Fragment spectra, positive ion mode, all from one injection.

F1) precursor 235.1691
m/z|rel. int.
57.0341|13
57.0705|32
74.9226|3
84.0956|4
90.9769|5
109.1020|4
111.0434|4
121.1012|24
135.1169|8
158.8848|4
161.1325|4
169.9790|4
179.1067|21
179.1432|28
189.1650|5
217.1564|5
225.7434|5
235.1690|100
Ion C15H23O2+, likely [M+H]+ of C15H22O2; structure open. Retention 10.8 min.
Peak formulas, by exact mass: 235.1690: C15H23O2+ (precursor); 189.1650: C14H21+; 179.1432: C12H19O+; 179.1067: C11H15O2+; 161.1325: C12H17+; 135.1169: C10H15+; 121.1012: C9H13+; 111.0434: C6H7O2+; 109.1020: C8H13+; 57.0705: C4H9+; 57.0341: C3H5O+

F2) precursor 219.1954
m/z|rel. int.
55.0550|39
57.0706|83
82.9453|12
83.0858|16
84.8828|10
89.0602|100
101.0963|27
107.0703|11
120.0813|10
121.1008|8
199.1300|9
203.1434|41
Ion C12H27O3+, likely [M+H]+ of C12H26O3; structure open. Class: Organooxygen compounds. Retention 11.2 min.
Peak formulas, by exact mass: 121.1008: C9H13+; 107.0703: C4H11O3+; 101.0963: C6H13O+; 83.0858: C6H11+; 57.0706: C4H9+; 55.0550: C4H7+
Possible structures for C12H26O3 [M+H]+ (probability): 0.36 1-[2-(2-butoxyethoxy)ethoxy]butane, CCCCOCCOCCOCCCC; 0.64 something else

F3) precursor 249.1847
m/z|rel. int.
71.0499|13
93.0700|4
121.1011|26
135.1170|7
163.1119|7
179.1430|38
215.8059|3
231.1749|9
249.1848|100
Ion C16H25O2+, likely [M+H]+ of C16H24O2; structure open. Retention 11.3 min.
Peak formulas, by exact mass: 249.1848: C16H25O2+ (precursor); 231.1749: C16H23O+; 179.1430: C12H19O+; 163.1119: C11H15O+; 135.1170: C10H15+; 121.1011: C9H13+; 93.0700: C7H9+; 71.0499: C4H7O+

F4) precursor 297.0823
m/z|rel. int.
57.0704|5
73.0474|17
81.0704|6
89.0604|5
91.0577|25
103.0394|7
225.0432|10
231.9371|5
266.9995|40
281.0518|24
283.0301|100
Probably not a sample metabolite as such: iron adduct ion, FeC10H25O4S+. Retention 11.3 min.

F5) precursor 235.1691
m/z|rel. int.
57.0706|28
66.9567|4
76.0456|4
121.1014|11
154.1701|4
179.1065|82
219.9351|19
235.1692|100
[M+H]+ of C15H22O2; a weak lead is 3,5-Ditert-butyl-4-hydroxybenzaldehyde, CC(C)(C)c1cc(C=O)cc(C(C)(C)C)c1O or something close to it. Retention 11.3 min.
Peak formulas, by exact mass: 235.1692: C15H23O2+ (precursor); 179.1065: C11H15O2+; 121.1014: C9H13+; 57.0706: C4H9+
Possible structures for C15H22O2 [M+H]+ (probability): 0.43 3,5-Ditert-butyl-4-hydroxybenzaldehyde, CC(C)(C)c1cc(C=O)cc(C(C)(C)C)c1O; 0.06 3,5-Di-tert-butylsalicylaldehyde, CC(C)(C)c1cc(C=O)c(O)c(C(C)(C)C)c1; 0.51 something else

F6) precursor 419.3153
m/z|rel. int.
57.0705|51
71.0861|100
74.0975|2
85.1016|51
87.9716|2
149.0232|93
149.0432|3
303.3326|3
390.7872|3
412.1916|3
Low-mass fragments fit 149.0232 C8H5O3+, 85.1016 C6H13+. Commonly read as 149.0232 (phthalate), though other structures fit. Retention 11.8 min.

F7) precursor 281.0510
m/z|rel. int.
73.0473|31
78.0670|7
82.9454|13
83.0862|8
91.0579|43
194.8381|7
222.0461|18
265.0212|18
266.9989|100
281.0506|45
Reads as siloxane background ion. Retention 11.9 min.

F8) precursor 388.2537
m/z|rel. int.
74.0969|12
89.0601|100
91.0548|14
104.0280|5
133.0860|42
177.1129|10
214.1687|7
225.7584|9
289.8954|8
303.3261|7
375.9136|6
Likely Octaethylene glycol, OCCOCCOCCOCCOCCOCCOCCOCCO or a close isomer (C16H34O9, [M+NH4]+). Class: Organooxygen compounds. Retention 12.1 min.
Peak formulas, by exact mass: 177.1129: C8H17O4+; 133.0860: C6H13O3+; 91.0548: C7H7+; 89.0601: C4H9O2+
Possible structures for C16H34O9 [M+NH4]+ (probability): 0.44 Octaethylene glycol, OCCOCCOCCOCCOCCOCCOCCOCCO; 0.56 something else

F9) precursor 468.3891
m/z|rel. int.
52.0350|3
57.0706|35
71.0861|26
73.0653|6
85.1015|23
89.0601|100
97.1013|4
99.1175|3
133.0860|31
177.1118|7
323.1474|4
[M+NH4]+ of C24H50O7; a weak lead is Hexaethylene glycol monododecyl ether, CCCCCCCCCCCCOCCOCCOCCOCCOCCOCCO or something close to it. Class: Organooxygen compounds. Retention 12.2 min.
Peak formulas, by exact mass: 85.1015: C6H13+; 73.0653: C4H9O+; 71.0861: C5H11+; 57.0706: C4H9+
Possible structures for C24H50O7 [M+NH4]+ (probability): 0.56 Hexaethylene glycol monododecyl ether, CCCCCCCCCCCCOCCOCCOCCOCCOCCOCCO; 0.44 something else

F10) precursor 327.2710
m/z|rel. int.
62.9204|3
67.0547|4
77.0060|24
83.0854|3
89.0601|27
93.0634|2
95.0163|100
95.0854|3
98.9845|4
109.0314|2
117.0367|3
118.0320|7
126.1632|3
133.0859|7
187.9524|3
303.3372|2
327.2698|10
Low-mass fragments fit 89.0601 C4H9O2+. Commonly read as 89.0601 (polyethylene glycol unit), though other structures fit. Retention 12.2 min.

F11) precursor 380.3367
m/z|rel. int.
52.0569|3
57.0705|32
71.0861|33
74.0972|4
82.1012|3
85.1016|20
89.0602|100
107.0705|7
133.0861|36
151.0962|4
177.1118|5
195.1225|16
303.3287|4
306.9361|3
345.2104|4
Likely 3,6,9,12-Tetraoxatetracosan-1-ol, CCCCCCCCCCCCOCCOCCOCCOCCO or a close isomer (C20H42O5, [M+NH4]+). Class: Organooxygen compounds. Retention 12.2 min.
Peak formulas, by exact mass: 195.1225: C8H19O5+; 151.0962: C6H15O4+; 107.0705: C4H11O3+; 85.1016: C6H13+; 71.0861: C5H11+; 57.0705: C4H9+
Possible structures for C20H42O5 [M+NH4]+ (probability): 0.81 3,6,9,12-Tetraoxatetracosan-1-ol, CCCCCCCCCCCCOCCOCCOCCOCCO; 0.05 2-[2-[2-[2-(5-methylundecoxy)ethoxy]ethoxy]ethoxy]ethanol, CCCCCCC(C)CCCCOCCOCCOCCOCCO; 0.14 something else

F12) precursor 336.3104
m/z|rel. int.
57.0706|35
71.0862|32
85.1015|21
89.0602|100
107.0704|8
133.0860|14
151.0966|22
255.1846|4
Likely Triethylene Glycol Monododecyl Ether, CCCCCCCCCCCCOCCOCCOCCO or a close isomer (C18H38O4, [M+NH4]+). Class: Organooxygen compounds. Retention 12.2 min.
Peak formulas, by exact mass: 151.0966: C6H15O4+; 107.0704: C4H11O3+; 85.1015: C6H13+; 71.0862: C5H11+; 57.0706: C4H9+
Possible structures for C18H38O4 [M+NH4]+ (probability): 0.78 Triethylene Glycol Monododecyl Ether, CCCCCCCCCCCCOCCOCCOCCO; 0.03 2-[2-[2-(10-methylundecoxy)ethoxy]ethoxy]ethanol, CC(C)CCCCCCCCCOCCOCCOCCO; 0.19 something else

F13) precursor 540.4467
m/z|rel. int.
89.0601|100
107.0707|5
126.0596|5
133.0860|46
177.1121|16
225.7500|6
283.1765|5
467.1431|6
[M+NH4]+ of C28H58O8; a weak lead is CCCCCCCCCCCCCCOCCOCCOCCOCCOCCOCCOCCO or something close to it. Class: Organooxygen compounds. Retention 12.6 min.
Peak formulas, by exact mass: 283.1765: C12H27O7+; 107.0707: C4H11O3+
Possible structures for C28H58O8 [M+NH4]+ (probability): 0.58 CCCCCCCCCCCCCCOCCOCCOCCOCCOCCOCCOCCO; 0.42 something else

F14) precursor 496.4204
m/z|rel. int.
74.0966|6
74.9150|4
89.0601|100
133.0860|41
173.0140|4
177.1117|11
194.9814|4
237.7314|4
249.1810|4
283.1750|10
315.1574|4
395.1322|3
Ion C26H58NO7+, likely [M+NH4]+ of C26H54O7; structure open. Retention 12.6 min.
Peak formulas, by exact mass: 283.1750: C12H27O7+
Possible structures for C26H54O7 [M+NH4]+ (probability): 0.30 3,6,9,12,15,18-Hexaoxadotriacontan-1-ol, CCCCCCCCCCCCCCOCCOCCOCCOCCOCCOCCO; 0.07 CCCCCCCCCCCCC(C)OCCOCCOCCOCCOCCOCCO (in silico); 0.63 something else

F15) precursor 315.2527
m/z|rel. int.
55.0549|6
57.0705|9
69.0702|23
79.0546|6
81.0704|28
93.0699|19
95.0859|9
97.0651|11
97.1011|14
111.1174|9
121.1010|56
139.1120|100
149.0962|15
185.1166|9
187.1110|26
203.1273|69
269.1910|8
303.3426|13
[M+H]+ of C18H34O4, probably Dibutyl sebacate, CCCCOC(=O)CCCCCCCCC(=O)OCCCC. Class: Fatty Acyls. Retention 12.6 min.
Peak formulas, by exact mass: 203.1273: C10H19O4+; 185.1166: C10H17O3+; 149.0962: C10H13O+; 139.1120: C9H15O+; 121.1010: C9H13+; 111.1174: C8H15+; 97.1011: C7H13+; 97.0651: C6H9O+; 95.0859: C7H11+; 93.0699: C7H9+; 81.0704: C6H9+; 79.0546: C6H7+; 69.0702: C5H9+; 57.0705: C4H9+ (piece *CCCC); 55.0549: C4H7+
Possible structures for C18H34O4 [M+H]+ (probability): 0.87 Dibutyl sebacate, CCCCOC(=O)CCCCCCCCC(=O)OCCCC; 0.13 something else

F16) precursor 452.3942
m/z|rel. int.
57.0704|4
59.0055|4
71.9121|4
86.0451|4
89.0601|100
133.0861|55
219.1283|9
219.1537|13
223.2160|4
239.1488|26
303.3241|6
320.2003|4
Likely CCCCCCCCCCCCCCOCCOCCOCCOCCOCCO or a close isomer (C24H50O6, [M+NH4]+). Class: Organooxygen compounds. Retention 12.6 min.
Peak formulas, by exact mass: 239.1488: C10H23O6+; 57.0704: C4H9+
Possible structures for C24H50O6 [M+NH4]+ (probability): 0.72 CCCCCCCCCCCCCCOCCOCCOCCOCCOCCO; 0.28 something else

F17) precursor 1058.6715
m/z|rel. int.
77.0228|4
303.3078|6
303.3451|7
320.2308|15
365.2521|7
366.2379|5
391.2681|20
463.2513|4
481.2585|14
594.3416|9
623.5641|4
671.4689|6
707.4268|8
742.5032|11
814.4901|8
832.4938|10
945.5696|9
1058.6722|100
Ion C53H93N7NaO13+, likely [M+Na]+ of C53H93N7O13; structure open. Class: Peptidomimetics. Retention 12.8 min.
Peak formulas, by exact mass: 1058.6722: C53H93N7NaO13+ (precursor); 832.4938: C42H71N3NaO12+; 814.4901: C36H69N7NaO12+; 707.4268: C39H60N2NaO8+; 623.5641: C40H71N4O+; 594.3416: C33H49NNaO7+; 320.2308: C16H31N3NaO2+; 77.0228: C2H5O3+
Possible structures for C53H93N7O13 [M+Na]+ (probability): 0.18 Surfactin C, CC(C)CCCCCCCCCC1CC(O)=NC(CCC(=O)O)C(O)=NC(CC(C)C)C(O)=NC(CC(C)C)C(O)=NC(C(C)C)C(O)=NC(CC(=O)O)C(O)=NC(CC(C)C)C(O)=NC(CC(C)C)C(=O)O1; 0.10 CC(C)CCCCCCCCCCC1OC(=O)C(CC(C)C)NC(=O)C(CC(C)C)NC(=O)C(CC(=O)O)NC(=O)C(C(C)C)NC(=O)C(CC(C)C)NC(=O)C(CC(C)C)NC(=O)C(CCC(=O)O)NC1=O; 0.07 CCCCCCCCCCCCC1CC(=O)NC(CCC(=O)O)C(=O)NC(CC(C)C)C(=O)NC(CC(C)C)C(=O)NC(C(C)C)C(=O)NC(CC(=O)O)C(=O)NC(CC(C)C)C(=O)NC(CC(C)C)C(=O)O1; 0.06 CCC(C)CCCCCCCCC1CC(O)=NC(CCC(=O)O)C(O)=NC(CC(C)C)C(O)=NC(CC(C)C)C(O)=NC(C(C)C)C(O)=NC(CC(=O)O)C(O)=NC(CC(C)C)C(O)=NC(CC(C)C)C(=O)O1; 0.05 CCC(C)CCCCCCCCC1CC(=O)NC(CCC(=O)O)C(=O)NC(CC(C)C)C(=O)NC(CC(C)C)C(=O)NC(C(C)C)C(=O)NC(CC(=O)O)C(=O)NC(CC(C)C)C(=O)NC(C(C)CC)C(=O)O1; 0.54 something else

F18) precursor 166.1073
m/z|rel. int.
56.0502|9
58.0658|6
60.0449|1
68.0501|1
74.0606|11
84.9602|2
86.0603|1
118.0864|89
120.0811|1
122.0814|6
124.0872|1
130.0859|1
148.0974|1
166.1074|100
[M+H]+ of C6H15NO4; best candidate, uncertain: 2-hydroxy-N,N-bis(2-hydroxyethyl)ethanamine oxide, [O-][N+](CCO)(CCO)CCO. Class: Organonitrogen compounds. This scan alone may not settle the call. Retention 12.9 min.
Peak formulas, by exact mass: 166.1074: C6H16NO4+ (precursor); 122.0814: C4H12NO3+; 118.0864: C5H12NO2+; 74.0606: C3H8NO+; 58.0658: C3H8N+; 56.0502: C3H6N+
Possible structures for C6H15NO4 [M+H]+ (probability): 0.58 2-hydroxy-N,N-bis(2-hydroxyethyl)ethanamine oxide, [O-][N+](CCO)(CCO)CCO; 0.42 something else

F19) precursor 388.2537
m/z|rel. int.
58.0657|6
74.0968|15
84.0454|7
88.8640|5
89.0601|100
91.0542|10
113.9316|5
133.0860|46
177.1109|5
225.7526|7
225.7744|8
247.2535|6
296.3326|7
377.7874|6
[M+NH4]+ of C16H34O9; best candidate, uncertain: Octaethylene glycol, OCCOCCOCCOCCOCCOCCOCCOCCO. Class: Organooxygen compounds. Retention 12.9 min.
Peak formulas, by exact mass: 133.0860: C6H13O3+; 91.0542: C7H7+; 89.0601: C4H9O2+
Possible structures for C16H34O9 [M+NH4]+ (probability): 0.58 Octaethylene glycol, OCCOCCOCCOCCOCCOCCOCCOCCO; 0.42 something else

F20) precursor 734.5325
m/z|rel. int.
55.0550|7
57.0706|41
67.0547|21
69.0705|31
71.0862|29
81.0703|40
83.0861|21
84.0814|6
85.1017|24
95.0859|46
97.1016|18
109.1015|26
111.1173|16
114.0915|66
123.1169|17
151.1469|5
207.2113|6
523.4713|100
Best ion formula, uncertain: C39H77NO9P+. Retention 13.0 min.
Peak formulas, by exact mass: 207.2113: C15H27+; 123.1169: C9H15+; 114.0915: C6H12NO+; 111.1173: C8H15+; 109.1015: C8H13+; 97.1016: C7H13+; 95.0859: C7H11+; 85.1017: C6H13+; 84.0814: C5H10N+; 83.0861: C6H11+; 81.0703: C6H9+; 71.0862: C5H11+; 69.0705: C5H9+; 67.0547: C5H7+; 57.0706: C4H9+; 55.0550: C4H7+

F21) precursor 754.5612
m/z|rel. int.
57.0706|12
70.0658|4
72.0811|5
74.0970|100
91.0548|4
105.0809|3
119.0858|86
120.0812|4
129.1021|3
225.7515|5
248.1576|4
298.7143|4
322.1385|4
Tentative formulas, best first: C46H76NO7+, score 0.68. If right, neutral C46H75NO7, [M+H]+. If C46H76NO7+: assigned ions: 119.0858 C9H11+, 74.0970 C4H12N+, 72.0811 C4H10N+, 57.0706 C4H9+. Retention 13.3 min.

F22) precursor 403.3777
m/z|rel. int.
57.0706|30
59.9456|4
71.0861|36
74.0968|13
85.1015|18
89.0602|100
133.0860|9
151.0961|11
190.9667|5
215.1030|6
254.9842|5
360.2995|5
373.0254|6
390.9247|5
Likely 2-[2-(2-octadecoxyethoxy)ethoxy]ethanol, CCCCCCCCCCCCCCCCCCOCCOCCOCCO or a close isomer (C24H50O4, [M+H]+). Class: Organooxygen compounds. Retention 14.4 min.
Peak formulas, by exact mass: 151.0961: C6H15O4+; 85.1015: C6H13+; 71.0861: C5H11+; 57.0706: C4H9+
Possible structures for C24H50O4 [M+H]+ (probability): 0.70 2-[2-(2-octadecoxyethoxy)ethoxy]ethanol, CCCCCCCCCCCCCCCCCCOCCOCCOCCO; 0.30 something else

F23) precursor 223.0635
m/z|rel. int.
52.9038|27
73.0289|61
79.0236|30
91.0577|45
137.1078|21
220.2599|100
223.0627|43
Low-mass fragments fit 73.0289 C3H5O2+. Retention 14.4 min.

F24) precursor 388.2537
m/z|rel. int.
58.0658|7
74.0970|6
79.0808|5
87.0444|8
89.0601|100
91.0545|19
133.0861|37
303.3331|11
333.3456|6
Likely Octaethylene glycol, OCCOCCOCCOCCOCCOCCOCCOCCO or a close isomer (C16H34O9, [M+NH4]+). Class: Organooxygen compounds. Retention 14.5 min.
Peak formulas, by exact mass: 133.0861: C6H13O3+; 91.0545: C7H7+; 89.0601: C4H9O2+; 87.0444: C4H7O2+
Possible structures for C16H34O9 [M+NH4]+ (probability): 0.44 Octaethylene glycol, OCCOCCOCCOCCOCCOCCOCCOCCO; 0.56 something else

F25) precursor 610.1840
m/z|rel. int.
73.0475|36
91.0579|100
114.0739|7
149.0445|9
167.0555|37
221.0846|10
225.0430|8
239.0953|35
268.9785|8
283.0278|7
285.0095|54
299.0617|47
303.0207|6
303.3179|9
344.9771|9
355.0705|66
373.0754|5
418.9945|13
Reads as siloxane background ion. Retention 14.9 min.

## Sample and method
Acquired on: Q Exactive HF
Run type: blank
Method: native metabolomics, Q Exactive HF
Study: 20220712- Native metabolomics
Keywords: Interaction, soil, antagonism
